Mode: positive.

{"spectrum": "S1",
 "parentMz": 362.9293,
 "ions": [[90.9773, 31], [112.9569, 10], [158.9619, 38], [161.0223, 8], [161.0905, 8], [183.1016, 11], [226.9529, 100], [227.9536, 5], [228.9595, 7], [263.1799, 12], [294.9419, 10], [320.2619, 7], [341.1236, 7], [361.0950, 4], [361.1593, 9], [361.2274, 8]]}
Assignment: Likely salt cluster ion: C2H9O10SNa6+. A better scan would help confirm this. It comes off at 579 s.

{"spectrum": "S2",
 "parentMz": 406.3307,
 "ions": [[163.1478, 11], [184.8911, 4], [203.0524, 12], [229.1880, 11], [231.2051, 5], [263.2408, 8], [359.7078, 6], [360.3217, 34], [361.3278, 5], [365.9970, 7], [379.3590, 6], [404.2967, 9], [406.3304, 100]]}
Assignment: Best ion formula, uncertain: C25H44NO3+. A better scan would help confirm this. It comes off at 584 s.

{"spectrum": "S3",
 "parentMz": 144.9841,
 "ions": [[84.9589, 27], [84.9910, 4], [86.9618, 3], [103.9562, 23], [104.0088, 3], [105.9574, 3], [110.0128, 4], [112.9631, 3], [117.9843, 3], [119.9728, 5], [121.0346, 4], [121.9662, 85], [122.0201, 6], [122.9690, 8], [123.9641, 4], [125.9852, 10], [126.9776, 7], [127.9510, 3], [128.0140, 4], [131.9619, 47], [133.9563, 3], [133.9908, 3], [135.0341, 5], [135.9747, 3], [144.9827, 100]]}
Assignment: Likely inorganic or metal-containing ion. It comes off at 599 s.

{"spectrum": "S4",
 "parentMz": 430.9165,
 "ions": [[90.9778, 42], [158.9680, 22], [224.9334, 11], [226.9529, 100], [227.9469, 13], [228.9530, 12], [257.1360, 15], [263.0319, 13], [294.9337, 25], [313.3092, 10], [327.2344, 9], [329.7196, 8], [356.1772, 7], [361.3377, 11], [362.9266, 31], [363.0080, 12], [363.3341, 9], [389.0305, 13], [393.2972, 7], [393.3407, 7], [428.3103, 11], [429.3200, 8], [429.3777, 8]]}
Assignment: Likely inorganic or metal-containing ion. A better scan would help confirm this. It comes off at 568 s.

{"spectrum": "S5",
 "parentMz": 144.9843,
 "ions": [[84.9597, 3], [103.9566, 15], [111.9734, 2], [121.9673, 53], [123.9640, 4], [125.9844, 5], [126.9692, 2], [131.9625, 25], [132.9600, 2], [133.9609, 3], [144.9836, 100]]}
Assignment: Likely inorganic or metal-containing ion. A better scan would help confirm this. It comes off at 597 s.

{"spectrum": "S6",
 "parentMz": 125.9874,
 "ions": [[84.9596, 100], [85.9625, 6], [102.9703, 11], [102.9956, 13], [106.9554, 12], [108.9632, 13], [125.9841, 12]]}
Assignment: Likely inorganic or metal-containing ion. It comes off at 599 s.

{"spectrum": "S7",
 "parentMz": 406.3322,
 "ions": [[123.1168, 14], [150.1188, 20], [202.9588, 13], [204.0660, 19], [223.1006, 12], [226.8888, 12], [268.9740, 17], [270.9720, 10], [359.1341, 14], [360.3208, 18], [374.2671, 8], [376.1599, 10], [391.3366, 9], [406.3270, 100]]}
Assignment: Best ion formula, uncertain: C25H44NO3+. A better scan would help confirm this. It comes off at 585 s.

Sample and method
Source: Homo sapiens
Instrument: maXis
Study design: Molecular traces left on hands and phones were sampled from volunteers, repeated 4 months after a first collection. The study asks how stable personal skin and lifestyle chemistry is on hands and phones over time.
Sample metadata: time: 4 months after first collection (Time2); material: phone surface swab; extract: ethanol-water (1:1); method: maXis Impact, ESI positive
Study: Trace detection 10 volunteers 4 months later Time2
